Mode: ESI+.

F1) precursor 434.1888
127.0867 (17, C6H11N2O+), 151.0871 (6, C8H11N2O+), 159.0574 (7, C6H11N2OS+), 169.0977 (52, C8H13N2O2+), 170.0999 (7), 183.1134 (7, C9H15N2O2+), 201.0686 (34), 202.0696 (6), 235.0582 (8), 240.1719 (9), 257.1972 (10, C12H25N4O2+ (loss of C5H7NO2S2)), 266.0984 (7, C9H20N3O2S2+ (loss of C8H12N2O2)), 272.1424 (10, C12H22N3O2S+ (loss of C5H10N2O2S)), 289.1705 (8, C12H25N4O2S+ (loss of C5H7NO2S)), 304.1149 (6, C12H22N3O2S2+ (loss of C5H10N2O2)), 306.1285 (8), 323.1557 (22, C12H27N4O2S2+ (loss of C5H5NO2)), 374.1670 (9, C15H28N5O2S2+ (loss of C2H4O2)), 392.1792 (23, C15H30N5O3S2+ (loss of C2H2O)), 416.1804 (10, C17H30N5O3S2+ (loss of H2O)), 417.1640 (7, C17H29N4O4S2+ (loss of NH3)), 434.1897 (100, C17H32N5O4S2+ precursor)
Result: Likely formula C17H31N5O4S2 ([M+H]+, ion C17H32N5O4S2+). Class: Carboxylic acids and derivatives. Estimated probability 0.84. Observed at 0.7 min.

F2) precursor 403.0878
105.0336 (58, C7H5O+), 106.0376 (4), 118.0674 (5), 134.0606 (6, C8H8NO+), 147.0447 (8, C9H7O2+), 156.0778 (5), 162.0552 (8, C9H8NO2+), 198.0484 (6), 222.0720 (8), 223.0918 (8, C7H15N2O6+ (loss of C10H5KO)), 224.0305 (100, C8H11KNO4+ (loss of C9H9NO3)), 224.0902 (12, C11H14NO4+ (loss of C6H6KNO3)), 225.0337 (11), 225.1168 (7), 230.0374 (7, C14H9KN+ (loss of C3H11NO7)), 282.0714 (7, C11H17KNO5+ (loss of C6H3NO2)), 295.1008 (16), 296.1057 (4), 300.0840 (9), 326.0622 (5, C12H17KNO7+ (loss of C5H3N)), 339.0891 (8), 383.0796 (5)
Result: Best ion formula, uncertain: C17H20KN2O7+. Another ion of the same compound would help confirm this. Estimated probability 0.53. Observed at 2.1 min.

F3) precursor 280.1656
84.0804 (24, C5H10N+ (loss of C9H12N2O3)), 105.0329 (8, C7H5O+ (loss of C7H17N3O2)), 109.0750 (35, C6H9N2+ (loss of C8H13NO3)), 121.0759 (34, C7H9N2+ (loss of C7H13NO3)), 123.0824 (7), 129.1007 (5, C6H13N2O+ (loss of C8H9NO2)), 130.0860 (6, C6H12NO2+ (loss of C8H10N2O)), 146.0580 (7, C9H8NO+ (loss of C5H14N2O2)), 147.0824 (5), 175.0234 (5), 175.1222 (75, C11H15N2+ (loss of C3H7NO3)), 176.1264 (9), 177.1394 (16, C11H17N2+ (loss of C3H5NO3)), 192.1496 (19, C11H18N3+ (loss of C3H4O3)), 193.1338 (100, C11H17N2O+ (loss of C3H5NO2)), 194.1376 (11), 194.1656 (16), 221.1174 (5, C13H17O3+ (loss of CH5N3)), 236.1736 (16, C13H22N3O+ (loss of CO2)), 238.1545 (39, C12H20N3O2+ (loss of C2H2O)), 239.1542 (10), 280.1654 (70, C14H22N3O3+ precursor)
Result: Likely formula C14H21N3O3 ([M+H]+, ion C14H22N3O3+). Estimated probability 0.84. Observed at 2.3 min.

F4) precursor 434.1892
84.0810 (6, C5H10N+), 86.0966 (8, C5H12N+), 127.0867 (16, C6H11N2O+), 128.0720 (6), 136.0622 (12, C5H6N5+), 137.0457 (100), 138.0496 (12), 156.1507 (6), 159.0581 (10, C6H11N2OS+), 169.0965 (46, C8H13N2O2+), 201.0699 (29), 246.1245 (8, C10H20N3O2S+ (loss of C7H12N2O2S)), 257.2002 (8), 272.1418 (5, C12H22N3O2S+ (loss of C5H10N2O2S)), 289.1702 (6, C12H25N4O2S+ (loss of C5H7NO2S)), 306.1311 (8, C12H24N3O2S2+ (loss of C5H8N2O2)), 323.1577 (9, C12H27N4O2S2+ (loss of C5H5NO2)), 392.1796 (9, C15H30N5O3S2+ (loss of C2H2O)), 393.1837 (7), 416.1784 (11, C17H30N5O3S2+ (loss of H2O)), 417.1730 (6), 434.1904 (70, C17H32N5O4S2+ precursor)
Result: Likely formula C17H31N5O4S2 ([M+H]+, ion C17H32N5O4S2+). A better scan would help confirm this. Estimated probability 0.75. Observed at 0.6 min.

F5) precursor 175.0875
77.0379 (2), 91.0549 (8, C7H7+ (loss of C3H4N2O)), 94.0651 (2), 103.0542 (14, C8H7+ (loss of C2H4N2O)), 118.0651 (17, C8H8N+ (loss of C2H3NO)), 119.0703 (3), 128.0483 (2), 130.0654 (100, C9H8N+ (loss of CH3NO)), 131.0686 (8), 140.0510 (4), 156.0683 (11), 157.0755 (19, C10H9N2+ (loss of H2O)), 158.0808 (3), 173.1062 (2)
Result: Likely formula C10H10N2O ([M+H]+, ion C10H11N2O+). Estimated probability 0.71. Observed at 1.3 min.
Structure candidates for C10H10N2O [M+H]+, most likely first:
- 2-amino-1-(1H-indol-3-yl)ethanone, NCC(=O)c1c[nH]c2ccccc12 0.18
- other 0.82

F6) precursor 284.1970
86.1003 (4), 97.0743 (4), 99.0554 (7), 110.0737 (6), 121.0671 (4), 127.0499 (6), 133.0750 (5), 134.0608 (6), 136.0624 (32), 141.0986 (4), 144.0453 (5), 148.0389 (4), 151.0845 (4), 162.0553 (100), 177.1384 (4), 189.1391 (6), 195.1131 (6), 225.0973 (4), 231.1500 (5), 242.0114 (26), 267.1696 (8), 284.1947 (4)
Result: Best ion formula, uncertain: C14H26N3O3+. A better scan would help confirm this. Some main peaks are unassigned, so the spectrum may be mixed. Observed at 1.6 min.

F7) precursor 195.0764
65.0401 (9), 84.0817 (3), 92.0494 (25, C6H6N+ (loss of C3H5NO3)), 93.0335 (3), 96.0434 (3), 107.0489 (10, C7H7O+ (loss of C2H4N2O2)), 108.0489 (3), 109.0817 (3), 120.0446 (100, C7H6NO+ (loss of C2H5NO2)), 121.0287 (40, C7H5O2+ (loss of C2H6N2O)), 122.0334 (5), 123.0819 (5), 132.0806 (2), 133.0786 (2), 135.0438 (18, C8H7O2+ (loss of CH4N2O)), 136.0474 (2), 136.0766 (3), 148.1120 (3), 149.0455 (4), 150.0915 (6), 165.1067 (3)
Result: [M+H]+ of C9H10N2O3, probably 4-Aminohippuric acid, Nc1ccc(C(=O)NCC(=O)O)cc1. Class: Benzene and substituted derivatives. Estimated probability 0.80. Observed at 1.0 min.
Structure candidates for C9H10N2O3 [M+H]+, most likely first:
- 4-Aminohippuric acid, Nc1ccc(C(=O)NCC(=O)O)cc1 0.80
- other 0.20

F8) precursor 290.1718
84.0807 (3), 86.0614 (3), 86.0967 (13, C5H12N+), 87.0556 (6, C3H7N2O+), 129.1022 (3), 131.0818 (70, C5H11N2O2+ (loss of C7H13NO3)), 132.1014 (25, C6H14NO2+ (loss of C6H10N2O3)), 134.0587 (7, C8H8NO+ (loss of C4H16N2O4)), 144.0452 (6, C9H6NO+ (loss of C3H18N2O4)), 148.0402 (6, C8H6NO2+ (loss of C4H18N2O3)), 157.1343 (3), 159.0788 (4), 160.0085 (5), 162.0236 (5), 162.0551 (100, C9H8NO2+ (loss of C3H16N2O3)), 163.0580 (13), 178.0182 (6), 188.0008 (3), 196.0314 (3), 203.1380 (3), 242.0123 (21), 243.0143 (3)
Result: Likely formula C12H23N3O5 ([M+H]+, ion C12H24N3O5+). Estimated probability 0.79. Observed at 1.3 min.
Structure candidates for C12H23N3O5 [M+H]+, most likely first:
- Ser-Ala-Ile, CCC(C)C(NC(=O)C(C)NC(=O)C(N)CO)C(=O)O 0.06
- Ser-Ala-Leu, CC(C)CC(NC(=O)C(C)NC(=O)C(N)CO)C(=O)O 0.05
- other 0.89

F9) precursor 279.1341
70.0653 (10, C4H8N+), 82.0660 (11, C5H8N+ (loss of C9H11NO4)), 91.0535 (30, C7H7+ (loss of C7H12N2O4)), 100.0761 (45, C5H10NO+ (loss of C9H9NO3)), 103.0528 (6, C8H7+ (loss of C6H12N2O4)), 110.0733 (8), 116.0706 (35, C5H10NO2+ (loss of C9H9NO2)), 118.0870 (29, C5H12NO2+ (loss of C9H7NO2)), 119.0490 (13, C8H7O+ (loss of C6H12N2O3)), 120.0813 (24, C8H10N+ (loss of C6H9NO4)), 123.0794 (11, C8H11O+ (loss of C6H8N2O3)), 128.0687 (6, C6H10NO2+ (loss of C8H9NO2)), 132.0668 (9), 134.0981 (7), 136.0765 (100, C8H10NO+ (loss of C6H9NO3)), 137.0785 (17), 152.0592 (9), 162.0561 (7), 172.0756 (6, C11H10NO+ (loss of C3H9NO3)), 175.0874 (21, C10H11N2O+ (loss of C4H8O3)), 200.0707 (31, C12H10NO2+ (loss of C2H9NO2)), 215.0836 (10)
Result: Best ion formula, uncertain: C14H19N2O4+. Class: Carboxylic acids and derivatives. Estimated probability 0.55. Observed at 1.3 min.

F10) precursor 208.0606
92.0508 (1), 106.0645 (1), 107.0480 (2), 116.0491 (16, C8H6N+ (loss of C2H4O4)), 117.0528 (2), 134.0601 (16, C8H8NO+ (loss of C2H2O3)), 135.0649 (1), 138.0538 (1), 144.0445 (28, C9H6NO+ (loss of CH2O2 + H2O)), 145.0474 (3), 148.0398 (4), 162.0549 (100, C9H8NO2+ (loss of CH2O2)), 163.0585 (8)
Result: Ion formula C10H10NO4+; adduct and structure open. A better scan would help confirm this. Estimated probability 0.95. Observed at 2.3 min.

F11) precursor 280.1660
84.0814 (20, C5H10N+ (loss of C9H12N2O3)), 86.0956 (9, C5H12N+ (loss of C9H10N2O3)), 105.0343 (32, C7H5O+ (loss of C7H17N3O2)), 109.0761 (38, C6H9N2+ (loss of C8H13NO3)), 120.0800 (14, C8H10N+ (loss of C6H12N2O3)), 147.0897 (15, C9H11N2+ (loss of C5H11NO3)), 166.0726 (9), 174.0235 (16), 175.1237 (86, C11H15N2+ (loss of C3H7NO3)), 176.1239 (19), 177.1381 (33, C11H17N2+ (loss of C3H5NO3)), 192.0353 (11), 192.1509 (20), 193.1332 (100, C11H17N2O+ (loss of C3H5NO2)), 194.1422 (15), 194.1660 (14), 210.0433 (10), 218.0137 (10), 221.1260 (9, C12H17N2O2+ (loss of C2H5NO)), 236.1776 (11), 238.1558 (51), 280.1650 (99, C14H22N3O3+ precursor)
Result: Likely formula C14H21N3O3 ([M+H]+, ion C14H22N3O3+). Estimated probability 0.81. Observed at 2.2 min.

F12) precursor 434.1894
112.1122 (7, C7H14N+), 127.0874 (21, C6H11N2O+), 146.0270 (5, C5H8NO2S+), 151.0868 (7, C8H11N2O+), 159.0605 (11), 169.0976 (52, C8H13N2O2+), 170.1012 (7), 183.1135 (8, C9H15N2O2+), 201.0691 (37), 235.0579 (11), 240.1718 (8), 257.1971 (8, C12H25N4O2+ (loss of C5H7NO2S2)), 266.1015 (5, C14H20NS2+ (loss of C3H12N4O4)), 272.1458 (10), 289.1704 (10, C12H25N4O2S+ (loss of C5H7NO2S)), 306.1344 (7), 323.1567 (21, C12H27N4O2S2+ (loss of C5H5NO2)), 374.1685 (11, C15H28N5O2S2+ (loss of C2H4O2)), 392.1771 (16, C15H30N5O3S2+ (loss of C2H2O)), 416.1778 (10, C17H30N5O3S2+ (loss of H2O)), 417.1680 (5), 434.1887 (100, C17H32N5O4S2+ precursor)
Result: Likely formula C17H31N5O4S2 ([M+H]+, ion C17H32N5O4S2+). Class: Carboxylic acids and derivatives. Estimated probability 0.84. Observed at 0.7 min.

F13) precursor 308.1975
72.0794 (5, C4H10N+), 84.0817 (7, C5H10N+), 97.0639 (7, C6H9O+), 110.0709 (15, C5H8N3+ (loss of C11H18O3)), 127.0884 (5), 129.1007 (9, C6H13N2O+ (loss of C10H13NO2)), 134.1013 (7), 136.0616 (7), 137.1069 (76, C8H13N2+ (loss of C8H13NO3)), 138.1112 (8), 156.0778 (12), 162.0547 (10, C9H8NO2+ (loss of C7H18N2O)), 163.0597 (11), 164.0666 (8), 205.1711 (6, C13H21N2+ (loss of C3H5NO3)), 221.1664 (32), 222.1983 (8), 262.1967 (6), 264.2090 (27), 265.2105 (6), 266.1868 (33, C14H24N3O2+ (loss of C2H2O)), 308.1974 (100, C16H26N3O3+ precursor)
Result: Likely formula C16H25N3O3 ([M+H]+, ion C16H26N3O3+). A better scan would help confirm this. Estimated probability 0.73. Observed at 1.6 min.

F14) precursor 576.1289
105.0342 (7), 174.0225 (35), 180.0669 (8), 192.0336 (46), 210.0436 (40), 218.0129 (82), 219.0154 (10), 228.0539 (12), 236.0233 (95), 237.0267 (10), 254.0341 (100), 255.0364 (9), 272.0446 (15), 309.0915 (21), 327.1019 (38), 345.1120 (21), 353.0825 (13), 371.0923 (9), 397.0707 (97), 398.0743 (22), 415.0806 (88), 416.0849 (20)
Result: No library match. Ranked ion formulas (unconfirmed): C30H26NO9S+ (score 0.16, explains 100%). Observed at 2.1 min.

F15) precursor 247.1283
86.0971 (11, C5H12N+ (loss of C5H7NO5)), 109.0672 (6), 110.0718 (4), 116.0705 (5, C5H10NO2+ (loss of C5H9NO3)), 119.0494 (11, C8H7O+ (loss of C2H12N2O4)), 120.0541 (4), 123.0457 (9), 123.0802 (5, C8H11O+ (loss of C2H8N2O4)), 132.1040 (3), 137.0583 (13, C8H9O2+ (loss of C2H10N2O3)), 138.0921 (3), 146.0607 (5, C9H8NO+ (loss of CH11NO4)), 147.0454 (3), 147.1160 (3), 154.0737 (3), 158.0575 (5), 160.0755 (4), 162.0578 (5), 164.0733 (3), 165.0544 (100, C9H9O3+ (loss of CH10N2O2)), 166.0581 (11)
Result: Best ion formula, uncertain: C10H19N2O5+. A better scan would help confirm this. Estimated probability 0.69. Observed at 1.0 min.
Structure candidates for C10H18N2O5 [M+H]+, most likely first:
- aspartylleucine, CC(C)CC(NC(=O)C(N)CC(=O)O)C(=O)O 0.14
- Asp-Ile, CCC(C)C(NC(=O)C(N)CC(=O)O)C(=O)O 0.05
- 2-[(2-amino-3-carboxypropanoyl)amino]hexanoic acid, CCCCC(NC(=O)C(N)CC(=O)O)C(=O)O 0.03
- Leu-Asp, CC(C)CC(N)C(=O)NC(CC(=O)O)C(=O)O 0.03
- other 0.75

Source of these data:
Sample origin: Mus musculus
Acquired on: maXis
Study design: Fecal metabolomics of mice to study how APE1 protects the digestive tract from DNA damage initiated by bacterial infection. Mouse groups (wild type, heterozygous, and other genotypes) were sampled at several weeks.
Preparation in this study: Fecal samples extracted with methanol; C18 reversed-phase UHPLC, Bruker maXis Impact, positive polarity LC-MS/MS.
Sample: material: feces; method: C18 RP-UHPLC, positive mode, maXis Impact; extract: methanol
Dataset: SEED Mouse Fecal
